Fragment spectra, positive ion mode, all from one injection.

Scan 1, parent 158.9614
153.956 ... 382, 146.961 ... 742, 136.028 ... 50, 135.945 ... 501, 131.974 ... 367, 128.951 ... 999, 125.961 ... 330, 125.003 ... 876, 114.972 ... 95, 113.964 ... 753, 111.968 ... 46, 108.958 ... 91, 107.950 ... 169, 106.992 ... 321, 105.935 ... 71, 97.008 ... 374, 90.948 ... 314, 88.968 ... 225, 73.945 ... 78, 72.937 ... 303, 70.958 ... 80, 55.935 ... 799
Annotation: Likely inorganic or metal-containing ion. (p = 0.80). Elutes at 2.1 min.

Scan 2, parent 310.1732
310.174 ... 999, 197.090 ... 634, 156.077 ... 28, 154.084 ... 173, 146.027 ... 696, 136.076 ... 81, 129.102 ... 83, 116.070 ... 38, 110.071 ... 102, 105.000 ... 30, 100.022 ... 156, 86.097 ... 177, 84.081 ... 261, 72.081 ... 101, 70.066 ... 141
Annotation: Likely formula C13H25N3O4 ([M+Na]+, ion C13H25N3NaO4+). (p = 0.77). Elutes at 2.1 min.
Annotated peaks: 310.174 C13H25N3NaO4+ precursor; 197.090 C7H14N2NaO3+; 156.077 C6H10N3O2+; 154.084 C6H13NNaO2+; 136.076 C8H10NO+; 129.102 C6H13N2O+; 116.070 C5H10NO2+; 110.071 C5H8N3+; 86.097 C5H12N+; 84.081 C5H10N+; 72.081 C4H10N+; 70.066 C4H8N+

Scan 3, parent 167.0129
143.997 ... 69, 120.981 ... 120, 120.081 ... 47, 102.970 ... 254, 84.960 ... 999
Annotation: Likely inorganic or metal-containing ion. (p = 0.80). Elutes at 2.2 min.

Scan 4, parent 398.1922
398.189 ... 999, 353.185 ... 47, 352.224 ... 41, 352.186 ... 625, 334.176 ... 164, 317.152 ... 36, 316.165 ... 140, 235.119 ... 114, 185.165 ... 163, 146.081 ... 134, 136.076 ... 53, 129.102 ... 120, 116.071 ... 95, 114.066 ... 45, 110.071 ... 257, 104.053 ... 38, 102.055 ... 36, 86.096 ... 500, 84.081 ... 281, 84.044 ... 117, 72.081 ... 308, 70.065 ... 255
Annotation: Mass differences fit CH2O2 to 352.186, CH2O2 + H2O to 334.176. Tentative formulas, best first: C18H28N3O7+ 0.88. Top candidate: [M+H]+ of C18H27N3O7. Assuming C18H28N3O7+: assigned ions: 352.186 C17H26N3O5+, 334.176 C17H24N3O4+, 316.165 C17H22N3O3+, 185.165 C10H21N2O+, 146.081 C6H12NO3+, 136.076 C8H10NO+, 129.102 C6H13N2O+, 116.071 C5H10NO2+, 114.066 C4H8N3O+, 110.071 C5H8N3+, 102.055 C4H8NO2+, 86.096 C5H12N+, 84.081 C5H10N+, 84.044 C4H6NO+, 72.081 C4H10N+, 70.065 C4H8N+. Elutes at 2.2 min.

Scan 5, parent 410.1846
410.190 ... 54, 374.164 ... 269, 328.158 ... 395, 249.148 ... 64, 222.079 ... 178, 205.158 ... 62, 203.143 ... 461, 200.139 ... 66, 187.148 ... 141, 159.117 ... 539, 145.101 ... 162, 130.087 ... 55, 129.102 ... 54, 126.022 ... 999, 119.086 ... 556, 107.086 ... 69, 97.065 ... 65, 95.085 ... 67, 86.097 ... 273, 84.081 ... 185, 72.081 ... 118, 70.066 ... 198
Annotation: Mass differences fit 2 H2O to 374.164. Small ions: 159.117 C12H15+, 145.101 C11H13+, 130.087 C6H12NO2+, 129.102 C6H13N2O+, 119.086 C9H11+, 107.086 C8H11+, 97.065 C6H9O+, 95.085 C7H11+, 86.097 C5H12N+, 84.081 C5H10N+, 72.081 C4H10N+, 70.066 C4H8N+. Possible markers: 86.097 (leucine or isoleucine immonium), 84.081 (lysine or pipecolate immonium), 70.066 (proline immonium). Tentative formulas, best first: C17H32NO8S+ 0.40. Elutes at 2.0 min.

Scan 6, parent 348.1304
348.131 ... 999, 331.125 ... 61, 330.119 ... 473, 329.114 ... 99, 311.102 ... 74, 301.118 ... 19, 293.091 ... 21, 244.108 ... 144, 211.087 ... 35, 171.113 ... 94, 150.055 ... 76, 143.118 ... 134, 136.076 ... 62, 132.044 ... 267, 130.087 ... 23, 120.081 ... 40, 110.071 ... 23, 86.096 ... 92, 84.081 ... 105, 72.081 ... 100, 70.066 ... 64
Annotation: Tentative composition C15H18N5O5+. Another ion of the same compound would help confirm this. (p = 0.67). Elutes at 2.1 min.
Annotated peaks: 348.131 C15H18N5O5+ precursor; 330.119 C15H16N5O4+ (loss of H2O); 311.102 C15H13N5O3+•; 244.108 C13H14N3O2+; 211.087 C13H11N2O+; 150.055 C8H8NO2+; 136.076 C8H10NO+; 132.044 C8H6NO+; 130.087 C6H12NO2+; 120.081 C8H10N+; 110.071 C5H8N3+; 86.096 C5H12N+; 84.081 C5H10N+; 72.081 C4H10N+; 70.066 C4H8N+

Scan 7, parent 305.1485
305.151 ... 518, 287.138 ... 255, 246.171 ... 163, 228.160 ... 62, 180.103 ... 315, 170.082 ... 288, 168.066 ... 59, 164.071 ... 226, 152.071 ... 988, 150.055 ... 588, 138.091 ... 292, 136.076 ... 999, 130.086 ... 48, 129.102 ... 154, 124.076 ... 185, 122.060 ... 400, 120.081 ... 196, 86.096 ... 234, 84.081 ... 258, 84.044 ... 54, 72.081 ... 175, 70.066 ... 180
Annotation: Likely formula C16H20N2O4 ([M+H]+, ion C16H21N2O4+). (p = 0.73). Elutes at 2.2 min.
Annotated peaks: 305.151 C16H21N2O4+ precursor; 287.138 C16H19N2O3+ (loss of H2O); 180.103 C10H14NO2+; 170.082 C8H12NO3+; 168.066 C8H10NO3+; 164.071 C9H10NO2+; 152.071 C8H10NO2+; 150.055 C8H8NO2+; 138.091 C8H12NO+; 136.076 C8H10NO+; 130.086 C6H12NO2+; 129.102 C6H13N2O+; 124.076 C7H10NO+; 122.060 C7H8NO+; 120.081 C8H10N+; 86.096 C5H12N+; 84.081 C5H10N+; 84.044 C4H6NO+; 72.081 C4H10N+; 70.066 C4H8N+

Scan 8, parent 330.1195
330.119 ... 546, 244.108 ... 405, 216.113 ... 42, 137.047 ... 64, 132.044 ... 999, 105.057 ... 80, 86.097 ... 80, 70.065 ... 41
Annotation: Small ions: 86.097 C5H12N+. Elutes at 2.1 min.

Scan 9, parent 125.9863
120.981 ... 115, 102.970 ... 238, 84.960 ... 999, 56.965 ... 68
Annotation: Reads as calcium adduct ion (CaC3H4NO2+). (p = 0.65). Elutes at 2.1 min.

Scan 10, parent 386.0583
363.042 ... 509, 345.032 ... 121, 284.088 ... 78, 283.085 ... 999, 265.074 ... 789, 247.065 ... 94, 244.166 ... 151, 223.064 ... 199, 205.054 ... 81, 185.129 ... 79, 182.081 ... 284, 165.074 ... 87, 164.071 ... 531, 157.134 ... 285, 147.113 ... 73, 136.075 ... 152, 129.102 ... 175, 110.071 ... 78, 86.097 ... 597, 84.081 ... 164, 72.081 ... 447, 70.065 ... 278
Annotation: Small ions: 157.134 C8H17N2O+, 147.113 C6H15N2O2+, 129.102 C6H13N2O+, 110.071 C5H8N3+, 86.097 C5H12N+, 84.081 C5H10N+, 72.081 C4H10N+, 70.065 C4H8N+. Possible markers: 86.097 (leucine or isoleucine immonium), 84.081 (lysine or pipecolate immonium), 70.065 (proline immonium). Tentative formulas, best first: C13H16N5O5S2+ 0.18. Elutes at 2.1 min.

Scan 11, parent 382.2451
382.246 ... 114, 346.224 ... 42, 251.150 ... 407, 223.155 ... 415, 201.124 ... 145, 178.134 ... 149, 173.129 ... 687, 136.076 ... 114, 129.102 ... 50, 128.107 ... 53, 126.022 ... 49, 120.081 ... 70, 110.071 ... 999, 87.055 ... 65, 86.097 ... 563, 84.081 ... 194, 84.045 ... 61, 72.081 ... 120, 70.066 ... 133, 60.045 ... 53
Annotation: Tentatively CCC(C)C(NC(=O)C(Cc1cnc[nH]1)NC(=O)C(N)CC(C)C)C(=O)O or a related isomer (C18H31N5O4, [M+H]+). (p = 0.52). Elutes at 2.0 min.
Annotated peaks: 382.246 C18H32N5O4+ precursor; 346.224 C18H28N5O2+ (loss of 2 H2O); 251.150 C12H19N4O2+; 223.155 C11H19N4O+; 201.124 C9H17N2O3+; 178.134 C10H16N3+; 173.129 C8H17N2O2+; 136.076 C8H10NO+; 129.102 C6H13N2O+; 128.107 C7H14NO+; 120.081 C8H10N+; 110.071 C5H8N3+; 87.055 C3H7N2O+; 86.097 C5H12N+; 84.081 C5H10N+; 84.045 C4H6NO+; 72.081 C4H10N+; 70.066 C4H8N+; 60.045 C2H6NO+

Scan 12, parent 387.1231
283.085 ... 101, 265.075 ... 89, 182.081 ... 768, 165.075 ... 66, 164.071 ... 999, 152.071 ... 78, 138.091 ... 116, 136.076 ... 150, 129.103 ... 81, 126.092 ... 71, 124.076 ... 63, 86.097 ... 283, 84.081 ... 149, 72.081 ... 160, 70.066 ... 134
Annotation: Small ions: 152.071 C8H10NO2+, 138.091 C8H12NO+, 136.076 C8H10NO+, 129.103 C6H13N2O+, 126.092 C7H12NO+, 124.076 C7H10NO+, 86.097 C5H12N+, 84.081 C5H10N+, 72.081 C4H10N+, 70.066 C4H8N+. Possible markers: 86.097 (leucine or isoleucine immonium). Tentative formulas, best first: C17H19N6O3S+ 0.16. Elutes at 2.2 min.

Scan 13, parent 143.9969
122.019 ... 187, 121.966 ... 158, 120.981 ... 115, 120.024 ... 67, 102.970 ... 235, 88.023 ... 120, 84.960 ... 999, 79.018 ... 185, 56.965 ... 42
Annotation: Likely inorganic or metal-containing ion. This scan alone may not settle the call. (p = 0.78). Elutes at 2.2 min.

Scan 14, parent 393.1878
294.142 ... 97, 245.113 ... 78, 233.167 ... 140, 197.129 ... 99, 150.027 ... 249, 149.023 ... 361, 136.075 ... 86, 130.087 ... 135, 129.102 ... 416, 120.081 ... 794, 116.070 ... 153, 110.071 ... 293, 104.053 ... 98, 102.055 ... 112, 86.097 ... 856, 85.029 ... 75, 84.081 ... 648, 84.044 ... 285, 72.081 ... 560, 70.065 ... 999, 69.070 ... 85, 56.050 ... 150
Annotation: Small ions: 130.087 C6H12NO2+, 129.102 C6H13N2O+, 120.081 C8H10N+, 116.070 C5H10NO2+, 110.071 C5H8N3+, 102.055 C4H8NO2+, 86.097 C5H12N+, 85.029 C4H5O2+, 84.081 C5H10N+, 84.044 C4H6NO+, 72.081 C4H10N+, 70.065 C4H8N+, 69.070 C5H9+, 56.050 C3H6N+. Possible markers: 120.081 (phenylalanine immonium), 110.071 (histidine immonium), 86.097 (leucine or isoleucine immonium). Tentative formulas, best first: C17H25N6O5+ 0.20. Elutes at 2.1 min.

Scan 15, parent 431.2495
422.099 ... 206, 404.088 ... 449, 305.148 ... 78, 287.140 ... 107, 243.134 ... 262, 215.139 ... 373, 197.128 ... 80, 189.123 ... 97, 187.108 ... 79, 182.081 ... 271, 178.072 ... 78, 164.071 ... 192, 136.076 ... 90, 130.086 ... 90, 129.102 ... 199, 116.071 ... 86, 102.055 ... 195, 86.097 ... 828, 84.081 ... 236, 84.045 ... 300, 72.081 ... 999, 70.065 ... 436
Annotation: Tentative composition C19H35N4O7+. This scan alone may not settle the call. (p = 0.79). Elutes at 2.1 min.
Annotated peaks: 305.148 C16H21N2O4+; 287.140 C16H19N2O3+; 243.134 C11H19N2O4+; 215.139 C10H19N2O3+; 197.128 C10H17N2O2+; 189.123 C8H17N2O3+; 187.108 C8H15N2O3+; 182.081 C9H12NO3+; 164.071 C9H10NO2+; 136.076 C8H10NO+; 130.086 C6H12NO2+; 129.102 C6H13N2O+; 116.071 C5H10NO2+; 102.055 C4H8NO2+; 86.097 C5H12N+; 84.081 C5H10N+; 84.045 C4H6NO+; 72.081 C4H10N+; 70.065 C4H8N+

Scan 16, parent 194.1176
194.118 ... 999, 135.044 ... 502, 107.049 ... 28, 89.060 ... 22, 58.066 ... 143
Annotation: [M]+ of C11H16NO2; best candidate, uncertain: (4-carboxyphenyl)methyl-trimethylazanium, C[N+](C)(C)Cc1ccc(C(=O)O)cc1. (p = 0.57). Elutes at 2.1 min.
Annotated peaks: 194.118 C11H16NO2+ precursor; 135.044 C8H7O2+ (loss of C3H9N); 107.049 C7H7O+ (loss of C4H9NO); 58.066 C3H8N+
Structure candidates for C11H16NO2 [M]+, most likely first: 0.57 (4-carboxyphenyl)methyl-trimethylazanium, C[N+](C)(C)Cc1ccc(C(=O)O)cc1; 0.06 (3-carboxyphenyl)methyl-trimethylazanium, C[N+](C)(C)Cc1cccc(C(=O)O)c1; 0.37 other

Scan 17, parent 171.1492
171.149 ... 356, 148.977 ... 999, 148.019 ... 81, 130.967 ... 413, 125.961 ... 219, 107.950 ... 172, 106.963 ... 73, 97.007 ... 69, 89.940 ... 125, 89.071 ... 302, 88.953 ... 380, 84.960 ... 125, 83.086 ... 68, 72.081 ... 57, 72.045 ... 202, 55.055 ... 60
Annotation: Tentative composition C9H19N2O+. Much of the strong signal is not assigned to this ion. Elutes at 2.1 min.

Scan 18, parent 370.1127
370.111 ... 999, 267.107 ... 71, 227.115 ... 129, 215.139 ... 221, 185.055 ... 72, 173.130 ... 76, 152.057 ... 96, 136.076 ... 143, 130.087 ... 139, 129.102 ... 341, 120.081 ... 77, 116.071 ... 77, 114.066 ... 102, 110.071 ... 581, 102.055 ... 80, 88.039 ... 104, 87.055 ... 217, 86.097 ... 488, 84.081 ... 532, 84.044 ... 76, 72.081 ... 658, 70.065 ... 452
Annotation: Tentative composition C15H17N5NaO5+. Another ion of the same compound would help confirm this. (p = 0.75). Elutes at 2.1 min.
Annotated peaks: 370.111 C15H17N5NaO5+ precursor; 185.055 C7H9N2O4+; 152.057 C5H6N5O+; 136.076 C8H10NO+; 130.087 C6H12NO2+; 129.102 C6H13N2O+; 120.081 C8H10N+; 116.071 C5H10NO2+; 114.066 C4H8N3O+; 110.071 C5H8N3+; 102.055 C4H8NO2+; 88.039 C3H6NO2+; 87.055 C3H7N2O+; 86.097 C5H12N+; 84.081 C5H10N+; 84.044 C4H6NO+; 72.081 C4H10N+; 70.065 C4H8N+

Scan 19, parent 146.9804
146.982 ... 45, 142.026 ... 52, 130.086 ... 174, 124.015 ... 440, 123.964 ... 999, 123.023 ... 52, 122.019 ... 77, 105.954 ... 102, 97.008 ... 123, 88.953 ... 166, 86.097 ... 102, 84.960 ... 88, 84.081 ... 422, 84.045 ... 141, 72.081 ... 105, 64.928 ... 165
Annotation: Unknown. Elutes at 2.1 min.

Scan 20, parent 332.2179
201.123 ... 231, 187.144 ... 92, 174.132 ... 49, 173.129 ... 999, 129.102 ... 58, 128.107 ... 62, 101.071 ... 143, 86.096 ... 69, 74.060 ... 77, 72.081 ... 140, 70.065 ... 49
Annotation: Likely formula C15H29N3O5 ([M+H]+, ion C15H30N3O5+). (p = 0.98). Elutes at 2.1 min.
Annotated peaks: 201.123 C9H17N2O3+; 187.144 C9H19N2O2+; 173.129 C8H17N2O2+; 129.102 C6H13N2O+; 128.107 C7H14NO+; 101.071 C4H9N2O+; 86.096 C5H12N+; 74.060 C3H8NO+; 72.081 C4H10N+; 70.065 C4H8N+
Structure candidates for C15H29N3O5 [M+H]+, most likely first: 0.20 Thr-Val-Leu, CC(C)CC(NC(=O)C(NC(=O)C(N)C(C)O)C(C)C)C(=O)O; 0.14 Thr-Val-Ile, CCC(C)C(NC(=O)C(NC(=O)C(N)C(C)O)C(C)C)C(=O)O; 0.66 other

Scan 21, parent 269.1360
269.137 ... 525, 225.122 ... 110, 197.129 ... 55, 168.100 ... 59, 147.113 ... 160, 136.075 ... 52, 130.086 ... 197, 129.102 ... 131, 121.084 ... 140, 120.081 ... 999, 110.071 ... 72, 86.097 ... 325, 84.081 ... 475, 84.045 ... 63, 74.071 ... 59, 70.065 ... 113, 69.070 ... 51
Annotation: Small ions: 147.113 C6H15N2O2+, 130.086 C6H12NO2+, 129.102 C6H13N2O+, 120.081 C8H10N+, 110.071 C5H8N3+, 86.097 C5H12N+, 84.081 C5H10N+, 84.045 C4H6NO+, 74.071 C2H8N3+, 70.065 C4H8N+, 69.070 C5H9+. Possible markers: 120.081 (phenylalanine immonium), 86.097 (leucine or isoleucine immonium), 84.081 (lysine or pipecolate immonium). Tentative formulas, best first: C10H17N6O3+ 0.15. Elutes at 2.2 min.

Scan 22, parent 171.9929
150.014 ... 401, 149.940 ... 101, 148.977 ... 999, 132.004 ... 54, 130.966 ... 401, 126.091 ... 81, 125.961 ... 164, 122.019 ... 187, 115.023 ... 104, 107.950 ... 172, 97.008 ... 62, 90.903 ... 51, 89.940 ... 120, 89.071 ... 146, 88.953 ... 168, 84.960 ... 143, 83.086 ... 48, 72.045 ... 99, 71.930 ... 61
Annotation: Likely inorganic or metal-containing ion. (p = 0.80). Elutes at 2.0 min.
